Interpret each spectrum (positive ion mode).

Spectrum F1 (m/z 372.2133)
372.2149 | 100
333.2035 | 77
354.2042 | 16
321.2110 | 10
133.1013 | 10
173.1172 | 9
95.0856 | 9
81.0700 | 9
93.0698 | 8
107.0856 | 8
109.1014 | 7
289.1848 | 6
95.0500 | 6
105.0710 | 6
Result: Candidate ion formulas, none certain: C17H30N3O6+, score 0.85. The first would be C17H29N3O6 as [M+H]+. Under C17H30N3O6+: peaks explained: 354.2042 C17H28N3O5+, 333.2035 C15H29N2O6+, 173.1172 C9H17O3+, 133.1013 C10H13+, 109.1014 C8H13+, 107.0856 C8H11+, 95.0856 C7H11+, 95.0500 C6H7O+, 93.0698 C7H9+, 81.0700 C6H9+. RT 4.8 min.

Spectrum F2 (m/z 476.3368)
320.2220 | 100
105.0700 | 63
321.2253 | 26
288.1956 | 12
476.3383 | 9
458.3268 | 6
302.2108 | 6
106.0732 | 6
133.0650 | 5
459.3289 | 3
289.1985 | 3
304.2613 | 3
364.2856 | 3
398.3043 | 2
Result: Tentative composition C28H46NO5+. This scan alone may not settle the call. Confidence 0.83. RT 4.7 min.
Peaks: 476.3383 = precursor | 458.3268 = C28H44NO4+ | 320.2220 = C19H30NO3+ | 302.2108 = C19H28NO2+ | 288.1956 = C18H26NO2+ | 133.0650 = C9H9O+ | 105.0700 = C8H9+

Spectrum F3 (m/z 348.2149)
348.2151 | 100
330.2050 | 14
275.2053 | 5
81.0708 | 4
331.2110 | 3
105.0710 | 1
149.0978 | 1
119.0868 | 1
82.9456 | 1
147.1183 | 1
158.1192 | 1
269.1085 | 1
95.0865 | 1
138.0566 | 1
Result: Tentative composition C18H31NNaO4+. Confidence 0.79. RT 4.7 min.
Peaks: 348.2151 = precursor | 330.2050 = C18H29NNaO3+ | 95.0865 = C7H11+ | 81.0708 = C6H9+

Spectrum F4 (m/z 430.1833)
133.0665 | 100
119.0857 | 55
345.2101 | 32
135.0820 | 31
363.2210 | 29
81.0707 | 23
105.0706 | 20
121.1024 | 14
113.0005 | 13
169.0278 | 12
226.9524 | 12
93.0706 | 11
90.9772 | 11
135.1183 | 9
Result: Fragments with one fitting formula: 119.0857 C9H11+, 105.0706 C8H9+, 93.0706 C7H9+, 81.0707 C6H9+. RT 4.7 min.

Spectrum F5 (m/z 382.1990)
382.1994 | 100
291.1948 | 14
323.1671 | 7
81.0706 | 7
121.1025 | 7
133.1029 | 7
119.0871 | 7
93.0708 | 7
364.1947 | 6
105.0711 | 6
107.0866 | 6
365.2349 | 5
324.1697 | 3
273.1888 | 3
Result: Fragments with one fitting formula: 81.0706 C6H9+. RT 4.7 min.

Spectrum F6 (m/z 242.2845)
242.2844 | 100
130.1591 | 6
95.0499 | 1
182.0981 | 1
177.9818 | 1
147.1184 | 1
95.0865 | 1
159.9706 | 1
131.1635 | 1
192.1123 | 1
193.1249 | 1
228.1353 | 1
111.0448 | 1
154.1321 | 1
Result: Composition C16H36N+; not identified further. RT 4.7 min.

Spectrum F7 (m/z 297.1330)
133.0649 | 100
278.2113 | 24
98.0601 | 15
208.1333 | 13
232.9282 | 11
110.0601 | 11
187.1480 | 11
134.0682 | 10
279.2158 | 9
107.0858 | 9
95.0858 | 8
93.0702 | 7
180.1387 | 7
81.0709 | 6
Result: Composition C15H21O6+; not identified further. This scan alone may not settle the call. Confidence 0.96. RT 4.8 min.
Peaks: 133.0649 = C9H9O+ | 107.0858 = C8H11+ | 95.0858 = C7H11+ | 93.0702 = C7H9+ | 81.0709 = C6H9+

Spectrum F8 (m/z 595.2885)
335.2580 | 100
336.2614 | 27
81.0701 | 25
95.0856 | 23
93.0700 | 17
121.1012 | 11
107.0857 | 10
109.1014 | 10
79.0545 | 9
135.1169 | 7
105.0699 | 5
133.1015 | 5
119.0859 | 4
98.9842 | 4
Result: Likely the lipid LPI 18:3 (C27H47O12P, [M+H]+). Confidence 0.73. RT 4.7 min.
Peaks: 335.2580 = C21H35O3+ | 135.1169 = C10H15+ | 133.1015 = C10H13+ | 119.0859 = C9H11+ | 109.1014 = C8H13+ | 107.0857 = C8H11+ | 105.0699 = C8H9+ | 98.9842 = H4O4P+ | 95.0856 = C7H11+ | 93.0700 = C7H9+ | 81.0701 = C6H9+ | 79.0545 = C6H7+

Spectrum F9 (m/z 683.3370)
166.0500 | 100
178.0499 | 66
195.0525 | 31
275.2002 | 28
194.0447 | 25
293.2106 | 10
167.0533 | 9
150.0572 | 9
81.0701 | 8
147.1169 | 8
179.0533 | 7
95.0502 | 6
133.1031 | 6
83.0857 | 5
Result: Fragments with one fitting formula: 147.1169 C11H15+, 83.0857 C6H11+, 81.0701 C6H9+. RT 4.7 min.

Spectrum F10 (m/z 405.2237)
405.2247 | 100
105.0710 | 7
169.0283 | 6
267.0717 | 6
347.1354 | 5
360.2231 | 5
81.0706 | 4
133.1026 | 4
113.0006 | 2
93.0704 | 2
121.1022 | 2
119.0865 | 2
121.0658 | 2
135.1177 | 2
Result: Tentative composition C21H34NaO6+. Another ion of the same compound would help confirm this. RT 4.7 min.

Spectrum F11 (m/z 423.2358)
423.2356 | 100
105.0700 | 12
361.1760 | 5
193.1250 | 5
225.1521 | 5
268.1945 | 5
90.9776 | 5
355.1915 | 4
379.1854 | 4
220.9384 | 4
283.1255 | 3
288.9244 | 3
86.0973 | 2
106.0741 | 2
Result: Fragments with one fitting formula: 105.0700 C8H9+, 86.0973 C5H12N+. RT 4.7 min.

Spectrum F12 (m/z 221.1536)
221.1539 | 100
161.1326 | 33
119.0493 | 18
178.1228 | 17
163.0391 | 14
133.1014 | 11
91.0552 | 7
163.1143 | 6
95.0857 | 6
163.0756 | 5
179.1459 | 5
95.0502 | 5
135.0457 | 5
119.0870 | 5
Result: Composition C14H21O2+; not identified further. Possibly formed in the source. RT 4.8 min.

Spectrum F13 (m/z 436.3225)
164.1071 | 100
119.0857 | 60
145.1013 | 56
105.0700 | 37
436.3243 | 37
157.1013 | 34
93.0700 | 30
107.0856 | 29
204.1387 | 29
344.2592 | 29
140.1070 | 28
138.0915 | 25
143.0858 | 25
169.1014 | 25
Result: Candidate ion formulas, none certain: C29H42NO2+, score 0.90. Under C29H42NO2+: fragment formulas: 344.2592 C22H34NO2+, 204.1387 C13H18NO+, 169.1014 C13H13+, 164.1071 C10H14NO+, 157.1013 C12H13+, 145.1013 C11H13+, 143.0858 C11H11+, 140.1070 C8H14NO+, 138.0915 C8H12NO+, 119.0857 C9H11+, 107.0856 C8H11+, 105.0700 C8H9+, 93.0700 C7H9+. RT 4.7 min.

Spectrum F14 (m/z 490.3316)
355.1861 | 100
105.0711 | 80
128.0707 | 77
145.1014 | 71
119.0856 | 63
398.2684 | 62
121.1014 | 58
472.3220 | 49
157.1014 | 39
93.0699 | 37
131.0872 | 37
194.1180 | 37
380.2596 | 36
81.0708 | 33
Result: Neutral losses: H2O to 472.3220. Fragments with one fitting formula: 157.1014 C12H13+, 145.1014 C11H13+, 128.0707 C6H10NO2+, 119.0856 C9H11+, 93.0699 C7H9+. RT 4.7 min.

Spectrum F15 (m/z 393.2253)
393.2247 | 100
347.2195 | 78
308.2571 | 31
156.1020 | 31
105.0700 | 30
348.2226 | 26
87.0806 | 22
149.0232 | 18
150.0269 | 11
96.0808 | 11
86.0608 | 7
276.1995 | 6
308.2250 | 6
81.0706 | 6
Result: Tentative composition C20H34NaO6+. Confidence 0.50. RT 4.7 min.
Structure candidates for C20H34O6 [M+Na]+, most likely first: TXB2, CCCCCC(O)C=CC1OC(O)CC(O)C1CC=CCCCC(=O)O, p=0.22 | none of these, p=0.78
Peaks: 393.2247 = precursor | 347.2195 = C19H32NaO4+ | 149.0232 = C8H5O3+ | 105.0700 = C8H9+ | 87.0806 = C5H11O+ | 81.0706 = C6H9+

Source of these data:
Organism or sample type: Zea mays
Mass spectrometer: Q-Exactive
Preparation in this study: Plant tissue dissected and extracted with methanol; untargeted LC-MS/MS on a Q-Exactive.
Material: corn plant tissue
Extract: methanol
Treatment: untreated control
Title: Corn-Bacillus Interaction V
